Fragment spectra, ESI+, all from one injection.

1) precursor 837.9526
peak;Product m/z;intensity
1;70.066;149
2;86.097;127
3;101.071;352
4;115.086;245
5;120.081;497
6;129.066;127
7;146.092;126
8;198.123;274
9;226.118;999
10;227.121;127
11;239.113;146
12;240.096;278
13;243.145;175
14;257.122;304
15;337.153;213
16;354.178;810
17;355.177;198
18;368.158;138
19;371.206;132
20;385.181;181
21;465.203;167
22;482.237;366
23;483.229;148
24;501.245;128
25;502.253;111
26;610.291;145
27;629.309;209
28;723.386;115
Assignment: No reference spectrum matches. No confident formula. Small ions: 115.086 C5H11N2O+, 101.071 C4H9N2O+, 86.097 C5H12N+, 70.066 C4H8N+. Retention 4.6 min.

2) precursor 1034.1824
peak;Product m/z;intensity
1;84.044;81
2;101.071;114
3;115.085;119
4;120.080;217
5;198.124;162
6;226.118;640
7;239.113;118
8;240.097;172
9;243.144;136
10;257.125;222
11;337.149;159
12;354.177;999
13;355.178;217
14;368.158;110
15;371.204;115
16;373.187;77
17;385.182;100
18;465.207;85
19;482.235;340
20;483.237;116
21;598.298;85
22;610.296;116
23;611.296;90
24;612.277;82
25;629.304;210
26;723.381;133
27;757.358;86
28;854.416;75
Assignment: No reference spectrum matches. No confident formula. Small ions: 115.085 C5H11N2O+, 101.071 C4H9N2O+, 84.044 C4H6NO+. Retention 4.6 min.

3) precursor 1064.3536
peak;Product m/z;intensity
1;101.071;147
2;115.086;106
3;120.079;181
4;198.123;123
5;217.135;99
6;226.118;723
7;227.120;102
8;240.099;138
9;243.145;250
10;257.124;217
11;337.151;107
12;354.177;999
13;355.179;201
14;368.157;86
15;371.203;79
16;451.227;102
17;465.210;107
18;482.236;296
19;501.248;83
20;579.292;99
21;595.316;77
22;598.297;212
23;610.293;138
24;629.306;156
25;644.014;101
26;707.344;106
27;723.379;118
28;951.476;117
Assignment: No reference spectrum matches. No confident formula. Small ions: 115.086 C5H11N2O+, 101.071 C4H9N2O+. Retention 4.6 min.

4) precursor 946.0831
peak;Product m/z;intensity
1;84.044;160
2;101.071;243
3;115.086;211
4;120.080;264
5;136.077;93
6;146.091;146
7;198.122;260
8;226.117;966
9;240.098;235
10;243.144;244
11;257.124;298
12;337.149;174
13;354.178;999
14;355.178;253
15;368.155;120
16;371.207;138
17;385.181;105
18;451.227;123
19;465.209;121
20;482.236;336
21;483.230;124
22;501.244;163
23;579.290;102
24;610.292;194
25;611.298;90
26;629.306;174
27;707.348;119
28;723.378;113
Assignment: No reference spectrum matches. No confident formula. Small ions: 115.086 C5H11N2O+, 101.071 C4H9N2O+, 84.044 C4H6NO+. Retention 4.6 min.

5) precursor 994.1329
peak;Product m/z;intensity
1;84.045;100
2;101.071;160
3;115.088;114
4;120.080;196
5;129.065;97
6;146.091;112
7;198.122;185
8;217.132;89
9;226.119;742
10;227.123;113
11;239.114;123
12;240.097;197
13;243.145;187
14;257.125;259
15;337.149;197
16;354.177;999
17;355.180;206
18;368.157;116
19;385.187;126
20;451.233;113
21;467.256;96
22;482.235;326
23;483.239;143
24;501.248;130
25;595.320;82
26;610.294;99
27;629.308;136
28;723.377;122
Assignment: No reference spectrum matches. No confident formula. Small ions: 146.091 C5H12N3O2+, 129.065 C5H9N2O2+, 101.071 C4H9N2O+, 84.045 C4H6NO+. Retention 4.6 min.

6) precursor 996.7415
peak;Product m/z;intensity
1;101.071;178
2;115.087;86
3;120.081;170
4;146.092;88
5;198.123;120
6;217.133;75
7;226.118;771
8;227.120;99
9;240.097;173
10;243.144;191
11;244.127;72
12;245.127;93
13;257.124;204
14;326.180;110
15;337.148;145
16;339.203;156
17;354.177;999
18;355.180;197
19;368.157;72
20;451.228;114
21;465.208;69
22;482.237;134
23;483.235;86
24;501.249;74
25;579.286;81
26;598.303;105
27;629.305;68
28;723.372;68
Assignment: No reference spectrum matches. No confident formula. Small ions: 146.092 C5H12N3O2+, 115.087 C5H11N2O+, 101.071 C4H9N2O+. Retention 4.7 min.

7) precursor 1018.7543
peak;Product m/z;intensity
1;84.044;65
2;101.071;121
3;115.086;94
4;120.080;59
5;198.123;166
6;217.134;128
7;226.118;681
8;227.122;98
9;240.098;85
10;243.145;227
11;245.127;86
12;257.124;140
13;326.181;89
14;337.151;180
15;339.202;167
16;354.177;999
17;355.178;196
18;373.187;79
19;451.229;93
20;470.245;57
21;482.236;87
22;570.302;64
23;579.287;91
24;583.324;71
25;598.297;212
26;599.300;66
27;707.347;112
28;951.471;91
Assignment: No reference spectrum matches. No confident formula. Small ions: 115.086 C5H11N2O+, 101.071 C4H9N2O+, 84.044 C4H6NO+. Retention 4.8 min.

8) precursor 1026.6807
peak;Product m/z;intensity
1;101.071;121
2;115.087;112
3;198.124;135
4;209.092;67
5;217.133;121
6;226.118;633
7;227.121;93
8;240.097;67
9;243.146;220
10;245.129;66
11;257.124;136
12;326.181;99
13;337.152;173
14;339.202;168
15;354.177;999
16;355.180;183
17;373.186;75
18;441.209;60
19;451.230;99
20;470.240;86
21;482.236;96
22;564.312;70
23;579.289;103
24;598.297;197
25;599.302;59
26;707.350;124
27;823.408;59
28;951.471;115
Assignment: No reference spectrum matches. No confident formula. Small ions: 115.087 C5H11N2O+, 101.071 C4H9N2O+. Retention 4.8 min.

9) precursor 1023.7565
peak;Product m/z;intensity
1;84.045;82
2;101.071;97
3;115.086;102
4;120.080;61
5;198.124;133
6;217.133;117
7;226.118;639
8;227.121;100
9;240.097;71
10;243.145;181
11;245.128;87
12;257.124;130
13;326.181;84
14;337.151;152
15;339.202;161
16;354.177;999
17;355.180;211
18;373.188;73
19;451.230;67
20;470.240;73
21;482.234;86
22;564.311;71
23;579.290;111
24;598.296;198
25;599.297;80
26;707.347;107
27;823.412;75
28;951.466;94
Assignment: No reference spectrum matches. No confident formula. Small ions: 115.086 C5H11N2O+, 101.071 C4H9N2O+, 84.045 C4H6NO+. Retention 4.8 min.

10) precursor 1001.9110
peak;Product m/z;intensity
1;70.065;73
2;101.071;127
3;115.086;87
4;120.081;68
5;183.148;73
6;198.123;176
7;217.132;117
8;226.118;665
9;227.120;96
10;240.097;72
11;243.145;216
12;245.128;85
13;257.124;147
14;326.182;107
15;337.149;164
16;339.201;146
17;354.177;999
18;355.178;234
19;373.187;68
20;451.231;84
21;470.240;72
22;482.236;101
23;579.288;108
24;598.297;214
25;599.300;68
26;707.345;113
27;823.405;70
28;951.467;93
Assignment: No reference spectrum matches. No confident formula. Small ions: 115.086 C5H11N2O+, 101.071 C4H9N2O+, 70.065 C4H8N+. Retention 4.8 min.

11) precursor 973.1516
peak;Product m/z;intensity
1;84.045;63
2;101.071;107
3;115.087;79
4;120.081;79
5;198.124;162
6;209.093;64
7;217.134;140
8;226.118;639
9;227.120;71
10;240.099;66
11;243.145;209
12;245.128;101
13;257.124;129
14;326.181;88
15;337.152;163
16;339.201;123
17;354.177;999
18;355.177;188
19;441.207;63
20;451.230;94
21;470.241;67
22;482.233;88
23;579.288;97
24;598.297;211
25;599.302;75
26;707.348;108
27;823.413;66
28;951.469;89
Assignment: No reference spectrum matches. No confident formula. Small ions: 115.087 C5H11N2O+, 101.071 C4H9N2O+, 84.045 C4H6NO+. Retention 4.8 min.

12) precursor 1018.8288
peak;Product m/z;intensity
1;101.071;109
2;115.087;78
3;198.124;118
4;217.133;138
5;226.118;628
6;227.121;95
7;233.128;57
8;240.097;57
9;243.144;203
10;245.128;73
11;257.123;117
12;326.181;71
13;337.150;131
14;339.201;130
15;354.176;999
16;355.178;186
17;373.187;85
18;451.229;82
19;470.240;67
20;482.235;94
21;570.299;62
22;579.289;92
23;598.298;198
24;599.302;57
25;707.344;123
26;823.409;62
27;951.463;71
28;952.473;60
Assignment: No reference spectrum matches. No confident formula. Small ions: 115.087 C5H11N2O+, 101.071 C4H9N2O+. Retention 4.8 min.

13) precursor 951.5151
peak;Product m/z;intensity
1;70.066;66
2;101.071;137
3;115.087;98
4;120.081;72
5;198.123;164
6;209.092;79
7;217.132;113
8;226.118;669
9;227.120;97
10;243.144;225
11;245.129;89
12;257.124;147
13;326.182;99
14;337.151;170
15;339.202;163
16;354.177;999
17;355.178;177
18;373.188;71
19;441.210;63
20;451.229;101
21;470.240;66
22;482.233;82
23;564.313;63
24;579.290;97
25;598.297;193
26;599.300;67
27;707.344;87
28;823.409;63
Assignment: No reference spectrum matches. No confident formula. Small ions: 115.087 C5H11N2O+, 101.071 C4H9N2O+, 70.066 C4H8N+. Retention 4.8 min.

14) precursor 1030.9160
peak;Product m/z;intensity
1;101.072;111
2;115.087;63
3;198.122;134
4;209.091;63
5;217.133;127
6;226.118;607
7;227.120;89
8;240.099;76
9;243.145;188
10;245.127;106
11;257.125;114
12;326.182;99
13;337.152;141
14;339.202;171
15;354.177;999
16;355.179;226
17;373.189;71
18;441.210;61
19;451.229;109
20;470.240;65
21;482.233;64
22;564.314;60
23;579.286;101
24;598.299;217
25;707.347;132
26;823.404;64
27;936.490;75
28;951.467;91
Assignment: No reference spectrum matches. No confident formula. Small ions: 115.087 C5H11N2O+. Retention 4.8 min.

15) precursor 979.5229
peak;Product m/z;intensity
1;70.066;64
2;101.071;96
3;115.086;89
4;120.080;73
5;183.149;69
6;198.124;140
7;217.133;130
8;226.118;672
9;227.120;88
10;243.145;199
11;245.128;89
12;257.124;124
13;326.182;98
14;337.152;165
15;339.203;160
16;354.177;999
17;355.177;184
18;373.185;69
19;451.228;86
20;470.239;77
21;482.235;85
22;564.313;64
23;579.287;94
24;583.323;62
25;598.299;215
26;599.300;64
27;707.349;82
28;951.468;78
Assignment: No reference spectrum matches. No confident formula. Small ions: 115.086 C5H11N2O+, 101.071 C4H9N2O+. Retention 4.8 min.

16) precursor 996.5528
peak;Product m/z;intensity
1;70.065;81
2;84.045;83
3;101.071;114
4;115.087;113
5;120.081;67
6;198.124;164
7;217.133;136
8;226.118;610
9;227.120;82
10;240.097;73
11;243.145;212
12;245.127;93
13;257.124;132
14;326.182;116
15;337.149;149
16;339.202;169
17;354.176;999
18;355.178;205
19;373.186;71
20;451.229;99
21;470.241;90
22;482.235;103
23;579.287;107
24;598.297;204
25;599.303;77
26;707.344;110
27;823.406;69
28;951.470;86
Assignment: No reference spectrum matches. No confident formula. Small ions: 115.087 C5H11N2O+, 101.071 C4H9N2O+, 84.045 C4H6NO+, 70.065 C4H8N+. Retention 4.8 min.

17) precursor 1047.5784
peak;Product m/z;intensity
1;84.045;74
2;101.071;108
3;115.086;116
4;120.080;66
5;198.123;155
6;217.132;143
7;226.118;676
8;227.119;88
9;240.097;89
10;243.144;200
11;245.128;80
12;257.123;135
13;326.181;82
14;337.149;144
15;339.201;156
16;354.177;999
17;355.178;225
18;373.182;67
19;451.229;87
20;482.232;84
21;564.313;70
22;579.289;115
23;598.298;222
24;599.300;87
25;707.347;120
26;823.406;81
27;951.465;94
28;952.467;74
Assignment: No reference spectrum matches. No confident formula. Small ions: 115.086 C5H11N2O+, 101.071 C4H9N2O+, 84.045 C4H6NO+. Retention 4.8 min.

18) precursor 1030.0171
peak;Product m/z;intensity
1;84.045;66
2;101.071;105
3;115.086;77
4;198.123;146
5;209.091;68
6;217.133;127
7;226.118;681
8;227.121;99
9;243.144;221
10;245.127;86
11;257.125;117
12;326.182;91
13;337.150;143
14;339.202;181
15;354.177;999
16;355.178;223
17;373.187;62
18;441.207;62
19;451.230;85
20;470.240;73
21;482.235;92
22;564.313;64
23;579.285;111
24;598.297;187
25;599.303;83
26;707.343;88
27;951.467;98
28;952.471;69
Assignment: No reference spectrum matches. No confident formula. Small ions: 115.086 C5H11N2O+, 101.071 C4H9N2O+, 84.045 C4H6NO+. Retention 4.8 min.

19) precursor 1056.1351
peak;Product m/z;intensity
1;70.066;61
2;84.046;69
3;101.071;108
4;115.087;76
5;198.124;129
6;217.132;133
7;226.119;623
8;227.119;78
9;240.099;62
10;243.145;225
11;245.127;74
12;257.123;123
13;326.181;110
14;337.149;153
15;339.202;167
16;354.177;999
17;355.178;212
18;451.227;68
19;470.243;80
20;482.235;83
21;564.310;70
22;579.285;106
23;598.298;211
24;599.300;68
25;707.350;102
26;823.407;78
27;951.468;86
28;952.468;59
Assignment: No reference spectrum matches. No confident formula. Small ions: 115.087 C5H11N2O+, 101.071 C4H9N2O+, 70.066 C4H8N+. Retention 4.8 min.

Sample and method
Source given for the study: food metagenome
MS platform: maXis
Study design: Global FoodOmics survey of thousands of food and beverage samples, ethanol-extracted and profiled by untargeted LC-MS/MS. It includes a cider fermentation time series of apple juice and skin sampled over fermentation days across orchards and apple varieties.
Extract: ethanol-water
Method: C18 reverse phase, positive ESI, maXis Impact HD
Material: food
Data set: GFOP - Food - Plate1-26;28
